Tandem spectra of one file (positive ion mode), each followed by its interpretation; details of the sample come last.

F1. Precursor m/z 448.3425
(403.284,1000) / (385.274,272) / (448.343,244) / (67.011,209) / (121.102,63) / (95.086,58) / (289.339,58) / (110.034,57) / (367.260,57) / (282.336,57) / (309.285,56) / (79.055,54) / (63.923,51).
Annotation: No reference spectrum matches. No confident formula. Retention time: 3.9 min.

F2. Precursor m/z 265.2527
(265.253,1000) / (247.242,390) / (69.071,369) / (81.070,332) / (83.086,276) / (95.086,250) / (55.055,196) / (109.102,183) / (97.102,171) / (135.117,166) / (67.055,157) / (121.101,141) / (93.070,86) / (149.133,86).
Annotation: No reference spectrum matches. No confident formula. Retention time: 5.0 min.

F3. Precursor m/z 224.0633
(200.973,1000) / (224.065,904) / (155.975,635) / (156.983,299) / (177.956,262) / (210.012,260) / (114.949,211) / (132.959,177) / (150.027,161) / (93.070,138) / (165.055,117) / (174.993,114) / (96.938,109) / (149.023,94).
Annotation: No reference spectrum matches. No confident formula. Retention time: 3.5 min.

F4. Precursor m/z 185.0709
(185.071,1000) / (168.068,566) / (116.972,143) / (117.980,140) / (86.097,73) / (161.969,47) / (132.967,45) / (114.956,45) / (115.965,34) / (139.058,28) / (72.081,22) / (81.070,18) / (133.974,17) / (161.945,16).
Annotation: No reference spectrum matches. No confident formula. Retention time: 2.2 min.

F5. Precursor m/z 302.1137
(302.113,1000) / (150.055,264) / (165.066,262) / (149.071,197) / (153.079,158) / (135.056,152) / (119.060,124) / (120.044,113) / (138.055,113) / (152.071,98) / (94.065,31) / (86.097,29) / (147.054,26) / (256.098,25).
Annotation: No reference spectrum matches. No confident formula. Retention time: 2.6 min.

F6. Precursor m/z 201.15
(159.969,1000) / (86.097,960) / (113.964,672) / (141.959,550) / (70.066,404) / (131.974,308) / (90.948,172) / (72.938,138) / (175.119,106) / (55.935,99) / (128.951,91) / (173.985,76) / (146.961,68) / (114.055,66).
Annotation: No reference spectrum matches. No confident formula. Retention time: 2.0 min.

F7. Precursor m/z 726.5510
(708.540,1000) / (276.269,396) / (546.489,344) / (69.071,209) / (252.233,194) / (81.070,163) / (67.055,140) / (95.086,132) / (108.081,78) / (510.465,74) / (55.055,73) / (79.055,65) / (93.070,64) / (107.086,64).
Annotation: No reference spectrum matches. No confident formula. Retention time: 6.9 min.

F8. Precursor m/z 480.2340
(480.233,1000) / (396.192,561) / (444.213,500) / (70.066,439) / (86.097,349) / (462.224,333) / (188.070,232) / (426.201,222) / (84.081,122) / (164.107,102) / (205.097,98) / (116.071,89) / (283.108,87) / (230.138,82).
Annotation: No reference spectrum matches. No confident formula. Retention time: 2.1 min.

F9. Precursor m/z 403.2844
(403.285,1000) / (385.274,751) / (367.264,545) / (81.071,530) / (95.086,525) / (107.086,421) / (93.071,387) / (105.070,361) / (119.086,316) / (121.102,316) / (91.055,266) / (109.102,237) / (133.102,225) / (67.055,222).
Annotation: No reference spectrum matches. No confident formula. Retention time: 3.9 min.

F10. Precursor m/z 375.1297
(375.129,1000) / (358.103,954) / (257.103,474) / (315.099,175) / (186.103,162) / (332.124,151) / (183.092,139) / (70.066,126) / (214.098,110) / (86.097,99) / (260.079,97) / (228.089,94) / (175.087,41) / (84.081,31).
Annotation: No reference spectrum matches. No confident formula. Retention time: 2.4 min.

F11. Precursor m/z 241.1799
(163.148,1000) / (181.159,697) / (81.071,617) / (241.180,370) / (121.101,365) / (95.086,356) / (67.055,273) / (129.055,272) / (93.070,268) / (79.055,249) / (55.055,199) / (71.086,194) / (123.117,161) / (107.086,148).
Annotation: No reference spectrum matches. No confident formula. Retention time: 4.2 min.

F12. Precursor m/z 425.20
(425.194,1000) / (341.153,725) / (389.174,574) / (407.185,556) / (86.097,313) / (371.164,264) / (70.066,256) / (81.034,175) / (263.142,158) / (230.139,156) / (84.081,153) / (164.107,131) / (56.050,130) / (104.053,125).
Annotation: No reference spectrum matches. No confident formula. Retention time: 1.6 min.

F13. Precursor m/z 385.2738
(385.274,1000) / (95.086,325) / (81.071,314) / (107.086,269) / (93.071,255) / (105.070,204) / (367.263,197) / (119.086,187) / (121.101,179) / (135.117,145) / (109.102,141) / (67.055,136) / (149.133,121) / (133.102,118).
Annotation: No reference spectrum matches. No confident formula. Retention time: 3.9 min.

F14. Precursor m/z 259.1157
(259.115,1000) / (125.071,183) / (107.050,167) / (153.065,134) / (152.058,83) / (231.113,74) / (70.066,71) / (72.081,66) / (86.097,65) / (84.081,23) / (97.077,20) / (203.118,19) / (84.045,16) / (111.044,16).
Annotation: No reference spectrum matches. No confident formula. Retention time: 1.4 min.

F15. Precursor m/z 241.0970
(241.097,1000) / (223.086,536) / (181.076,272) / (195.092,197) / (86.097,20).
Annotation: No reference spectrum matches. No confident formula. Retention time: 2.0 min.

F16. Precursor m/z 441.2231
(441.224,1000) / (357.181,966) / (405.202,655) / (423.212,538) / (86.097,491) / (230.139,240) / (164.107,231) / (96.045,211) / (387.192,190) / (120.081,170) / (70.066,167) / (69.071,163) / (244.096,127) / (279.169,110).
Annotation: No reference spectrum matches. No confident formula. Retention time: 2.0 min.

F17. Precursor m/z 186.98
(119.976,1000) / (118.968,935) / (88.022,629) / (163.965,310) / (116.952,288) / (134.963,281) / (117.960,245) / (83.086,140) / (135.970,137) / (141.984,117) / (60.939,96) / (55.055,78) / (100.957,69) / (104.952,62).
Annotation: Reads as inorganic or metal-containing ion. (p = 0.80). Retention time: 6.4 min.

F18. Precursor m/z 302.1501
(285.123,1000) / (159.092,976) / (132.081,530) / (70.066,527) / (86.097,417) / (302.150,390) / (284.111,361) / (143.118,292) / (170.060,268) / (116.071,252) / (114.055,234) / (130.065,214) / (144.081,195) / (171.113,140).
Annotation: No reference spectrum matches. No confident formula. Retention time: 2.0 min.

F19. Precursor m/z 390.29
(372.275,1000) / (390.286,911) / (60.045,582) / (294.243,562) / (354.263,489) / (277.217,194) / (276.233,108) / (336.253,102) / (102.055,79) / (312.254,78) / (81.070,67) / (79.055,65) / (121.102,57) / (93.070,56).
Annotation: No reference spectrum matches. No confident formula. Retention time: 3.5 min.

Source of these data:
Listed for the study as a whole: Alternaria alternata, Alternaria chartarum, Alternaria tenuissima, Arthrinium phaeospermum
Acquired on: Q Exactive Plus
Preparation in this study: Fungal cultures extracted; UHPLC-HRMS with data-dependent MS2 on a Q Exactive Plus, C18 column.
Method: UHPLC-HRMS ddMS2 C18 Q Exactive Plus
Study: environmental fungi dataset 01
